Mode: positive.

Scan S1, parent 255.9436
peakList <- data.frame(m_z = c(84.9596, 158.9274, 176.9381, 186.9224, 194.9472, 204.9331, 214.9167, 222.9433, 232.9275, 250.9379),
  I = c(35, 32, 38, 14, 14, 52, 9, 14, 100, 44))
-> Likely inorganic or metal-containing ion. Eluted at 7.8 min.

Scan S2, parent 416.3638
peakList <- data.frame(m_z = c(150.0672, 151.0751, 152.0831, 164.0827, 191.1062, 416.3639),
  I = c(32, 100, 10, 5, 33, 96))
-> Ranked ion formulas (unconfirmed): C24H51NO2P+ (score 0.08, explains 100%). Eluted at 6.7 min.

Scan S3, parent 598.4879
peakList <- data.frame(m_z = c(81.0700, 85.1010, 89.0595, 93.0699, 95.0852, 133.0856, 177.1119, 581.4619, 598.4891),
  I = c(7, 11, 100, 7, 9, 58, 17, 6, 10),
  label = c("C6H9+", "C6H13+", NA, "C7H9+", "C7H11+", NA, NA, "C31H65O9+ (NH3 lost)", "precursor"))
-> [M+NH4]+ of C31H64O9; a weak lead is CCCCCCCCCCCCCCCOCCOCCOCCOCCOCCOCCOCCOCCO or something close to it. Class: Organooxygen compounds. Eluted at 5.8 min.
Candidates for C31H64O9 [M+NH4]+, with the chance of each: 0.67 CCCCCCCCCCCCCCCOCCOCCOCCOCCOCCOCCOCCOCCO; 0.33 other

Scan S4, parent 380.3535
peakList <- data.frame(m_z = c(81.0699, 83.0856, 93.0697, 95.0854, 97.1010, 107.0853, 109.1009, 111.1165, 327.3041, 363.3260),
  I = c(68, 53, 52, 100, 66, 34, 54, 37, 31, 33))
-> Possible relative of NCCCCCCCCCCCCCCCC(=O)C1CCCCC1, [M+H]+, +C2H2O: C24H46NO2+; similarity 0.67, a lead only. Ranked ion formulas (unconfirmed): C24H46NO2+ (score 0.74, explains 100%). Top candidate: [M+H]+ of C24H45NO2. If C24H46NO2+: fragments: 363.3260 C24H43O2+, 327.3041 C24H39+, 111.1165 C8H15+, 109.1009 C8H13+, 107.0853 C8H11+, 97.1010 C7H13+, 95.0854 C7H11+, 93.0697 C7H9+, 83.0856 C6H11+, 81.0699 C6H9+. Precursor loses NH3 to 363.3260. Eluted at 5.8 min.

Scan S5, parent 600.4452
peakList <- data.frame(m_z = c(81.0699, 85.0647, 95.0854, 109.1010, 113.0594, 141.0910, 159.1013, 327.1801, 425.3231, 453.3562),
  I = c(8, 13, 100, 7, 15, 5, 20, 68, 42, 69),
  label = c("C6H9+", "C5H9O+", "C7H11+", "C8H13+", "C6H9O2+", "C8H13O2+", "C8H15O3+", "C17H27O6+", "C25H45O5+", "C27H49O5+"))
-> Tentative composition C33H62NO8+. Eluted at 5.9 min.

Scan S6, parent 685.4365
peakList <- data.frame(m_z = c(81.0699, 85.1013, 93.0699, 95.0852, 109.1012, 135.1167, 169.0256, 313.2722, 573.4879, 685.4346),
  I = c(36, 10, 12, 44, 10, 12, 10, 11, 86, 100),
  label = c("C6H9+", "C6H13+", "C7H9+", "C7H11+", "C8H13+", "C10H15+", NA, NA, NA, "precursor"))
-> Ion formula C42H63NaO4P+; adduct and structure open. Another ion of the same compound would help confirm this. Eluted at 7.6 min.

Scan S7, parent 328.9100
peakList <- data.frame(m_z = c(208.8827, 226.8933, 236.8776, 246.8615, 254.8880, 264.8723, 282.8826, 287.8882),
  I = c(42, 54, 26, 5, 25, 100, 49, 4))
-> Likely inorganic or metal-containing ion. Eluted at 7.8 min.

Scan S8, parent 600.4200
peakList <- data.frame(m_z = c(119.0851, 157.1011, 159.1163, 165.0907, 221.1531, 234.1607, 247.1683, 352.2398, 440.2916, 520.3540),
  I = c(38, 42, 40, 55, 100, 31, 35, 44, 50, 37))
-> Low-mass fragments fit 159.1163 C12H15+, 157.1011 C12H13+, 119.0851 C9H11+. Eluted at 5.8 min.

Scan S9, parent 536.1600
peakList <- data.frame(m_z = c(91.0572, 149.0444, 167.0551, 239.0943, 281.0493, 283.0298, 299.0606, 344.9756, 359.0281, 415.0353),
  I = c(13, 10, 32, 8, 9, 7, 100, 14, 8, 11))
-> Likely siloxane background ion. Eluted at 6.7 min.

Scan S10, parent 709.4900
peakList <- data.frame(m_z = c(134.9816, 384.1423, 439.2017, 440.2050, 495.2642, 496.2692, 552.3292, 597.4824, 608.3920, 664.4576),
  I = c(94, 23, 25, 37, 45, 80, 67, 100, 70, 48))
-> No annotation. Eluted at 7.5 min.

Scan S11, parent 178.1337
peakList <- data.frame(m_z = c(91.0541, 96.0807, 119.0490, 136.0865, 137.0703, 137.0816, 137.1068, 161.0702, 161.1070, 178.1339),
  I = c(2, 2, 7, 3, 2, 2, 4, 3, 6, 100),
  label = c("C7H7+ (C3H9N3 lost)", "C6H10N+ (C4H6N2 lost)", NA, "C7H10N3+ (C3H6 lost)", NA, NA, "C8H13N2+ (C2H3N lost)", NA, "C10H13N2+ (NH3 lost)", "precursor"))
-> Tentative composition C10H16N3+. This spectrum alone may not be enough to confirm it. Eluted at 7.7 min.

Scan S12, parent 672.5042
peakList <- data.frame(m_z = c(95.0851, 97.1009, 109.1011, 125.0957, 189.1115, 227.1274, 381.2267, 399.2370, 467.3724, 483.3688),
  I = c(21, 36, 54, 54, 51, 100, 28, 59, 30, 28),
  label = c("C7H11+", "C7H13+", "C8H13+", "C8H13O+", "C9H17O4+", "C12H19O4+", NA, "C21H35O7+", "C28H51O5+", "C28H51O6+"))
-> Tentative composition C37H70NO9+. Eluted at 6.0 min.

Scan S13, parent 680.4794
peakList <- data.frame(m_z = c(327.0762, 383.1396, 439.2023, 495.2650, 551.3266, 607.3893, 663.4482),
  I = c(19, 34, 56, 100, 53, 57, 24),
  label = c("C18H16O4P+", "C22H24O4P+", "C26H32O4P+", "C30H40O4P+", "C34H48O4P+", "C38H56O4P+ (C4H11N lost)", NA))
-> [M+NH4]+ of C42H63O4P, probably Tris(2,4-di-tert-butylphenyl)phosphate, CC(C)(C)c1ccc(OP(=O)(Oc2ccc(C(C)(C)C)cc2C(C)(C)C)Oc2ccc(C(C)(C)C)cc2C(C)(C)C)c(C(C)(C)C)c1. Class: Organic phosphoric acids and derivatives. Eluted at 7.5 min.
Candidates for C42H63O4P [M+NH4]+, with the chance of each: 0.84 Tris(2,4-di-tert-butylphenyl)phosphate, CC(C)(C)c1ccc(OP(=O)(Oc2ccc(C(C)(C)C)cc2C(C)(C)C)Oc2ccc(C(C)(C)C)cc2C(C)(C)C)c(C(C)(C)C)c1; 0.16 other

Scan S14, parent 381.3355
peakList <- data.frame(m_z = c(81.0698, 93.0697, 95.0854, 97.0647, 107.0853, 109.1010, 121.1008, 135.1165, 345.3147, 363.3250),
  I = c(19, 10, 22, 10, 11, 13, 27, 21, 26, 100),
  label = c("C6H9+", "C7H9+", "C7H11+", "C6H9O+", "C8H11+", "C8H13+", "C9H13+", "C10H15+", "C24H41O+ (2 H2O lost)", "C24H43O2+ (H2O lost)"))
-> A weak lead: FA 24:1;O2, C24H46O4, [M+H-H2O]+. Eluted at 5.8 min.

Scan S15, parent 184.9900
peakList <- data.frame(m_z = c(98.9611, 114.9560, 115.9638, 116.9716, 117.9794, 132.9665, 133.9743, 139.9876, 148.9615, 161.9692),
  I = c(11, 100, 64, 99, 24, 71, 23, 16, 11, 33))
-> Likely inorganic or metal-containing ion. Eluted at 7.7 min.

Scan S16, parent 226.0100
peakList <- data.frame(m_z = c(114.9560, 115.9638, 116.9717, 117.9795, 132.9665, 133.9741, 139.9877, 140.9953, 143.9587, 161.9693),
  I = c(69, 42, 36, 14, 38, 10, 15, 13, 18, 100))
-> Likely inorganic or metal-containing ion. Eluted at 7.8 min.

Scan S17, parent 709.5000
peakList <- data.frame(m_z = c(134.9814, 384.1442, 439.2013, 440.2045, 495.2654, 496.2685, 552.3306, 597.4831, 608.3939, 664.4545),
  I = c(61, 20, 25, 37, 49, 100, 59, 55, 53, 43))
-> No confident match or formula. Eluted at 7.5 min.

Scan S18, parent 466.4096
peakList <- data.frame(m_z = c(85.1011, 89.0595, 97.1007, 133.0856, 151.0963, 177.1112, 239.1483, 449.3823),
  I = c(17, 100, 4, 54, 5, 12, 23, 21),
  label = c("C6H13+", NA, "C7H13+", NA, "C6H15O4+", NA, "C10H23O6+", "C25H53O6+ (NH3 lost)"))
-> [M+NH4]+ of C25H52O6; a weak lead is CCCCCCCCCCCCCCCOCCOCCOCCOCCOCCO or something close to it. Class: Organooxygen compounds. Eluted at 5.8 min.
Candidates for C25H52O6 [M+NH4]+, with the chance of each: 0.54 CCCCCCCCCCCCCCCOCCOCCOCCOCCOCCO; 0.46 other

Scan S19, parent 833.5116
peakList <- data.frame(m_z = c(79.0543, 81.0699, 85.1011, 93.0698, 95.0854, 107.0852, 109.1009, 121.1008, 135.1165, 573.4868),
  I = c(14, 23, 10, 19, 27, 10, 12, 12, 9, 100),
  label = c("C6H7+", "C6H9+", "C6H13+", "C7H9+", "C7H11+", "C8H11+", "C8H13+", "C9H13+", "C10H15+", "C37H65O4+"))
-> A weak lead: PI 34:3, C43H77O13P, [M+H]+. Eluted at 7.7 min.

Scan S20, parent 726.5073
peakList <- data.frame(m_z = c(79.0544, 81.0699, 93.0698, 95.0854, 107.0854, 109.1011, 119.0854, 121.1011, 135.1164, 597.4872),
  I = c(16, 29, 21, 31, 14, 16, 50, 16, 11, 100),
  label = c("C6H7+", "C6H9+", "C7H9+", "C7H11+", "C8H11+", "C8H13+", "C9H11+", "C9H13+", "C10H15+", NA))
-> Tentative composition C38H74NNaO8P+. Another ion of the same compound would help confirm this. Eluted at 6.5 min.

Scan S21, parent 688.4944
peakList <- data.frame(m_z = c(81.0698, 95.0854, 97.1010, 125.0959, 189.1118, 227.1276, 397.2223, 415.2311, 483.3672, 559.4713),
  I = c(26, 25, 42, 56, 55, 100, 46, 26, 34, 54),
  label = c("C6H9+", "C7H11+", "C7H13+", "C8H13O+", "C9H17O4+", "C12H19O4+", NA, "C21H35O8+", "C28H51O6+", "C36H63O4+"))
-> Tentative composition C37H70NO10+. Eluted at 5.9 min.

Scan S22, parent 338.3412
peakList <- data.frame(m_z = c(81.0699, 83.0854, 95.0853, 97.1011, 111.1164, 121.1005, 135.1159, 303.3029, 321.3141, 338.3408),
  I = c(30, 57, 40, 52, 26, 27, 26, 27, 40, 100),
  label = c("C6H9+", "C6H11+", "C7H11+", "C7H13+", "C8H15+", "C9H13+", "C10H15+", "C22H39+ (H2O + NH3 lost)", "C22H41O+ (NH3 lost)", "precursor"))
-> Likely formula C22H43NO ([M+H]+, ion C22H44NO+). Class: Fatty Acyls. Eluted at 6.2 min.

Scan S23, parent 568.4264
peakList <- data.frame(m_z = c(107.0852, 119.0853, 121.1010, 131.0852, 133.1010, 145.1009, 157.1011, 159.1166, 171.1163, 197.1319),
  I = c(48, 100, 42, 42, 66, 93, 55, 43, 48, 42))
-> Ranked ion formulas (unconfirmed): C36H59NO2P+ (score 0.09, explains 100%). Low-mass fragments fit 171.1163 C13H15+, 159.1166 C12H15+, 157.1011 C12H13+, 145.1009 C11H13+, 133.1010 C10H13+, 131.0852 C10H11+, 121.1010 C9H13+, 119.0853 C9H11+, 107.0852 C8H11+. Eluted at 6.0 min.

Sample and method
Sample origin: Cucumis melo
MS platform: Q Exactive
Genotype: FZB42 bmyA mutant
Material: root, end section
Time: 5 days
Treatment: Bacillus velezensis FZB42
Title: bacterized roots
MassIVE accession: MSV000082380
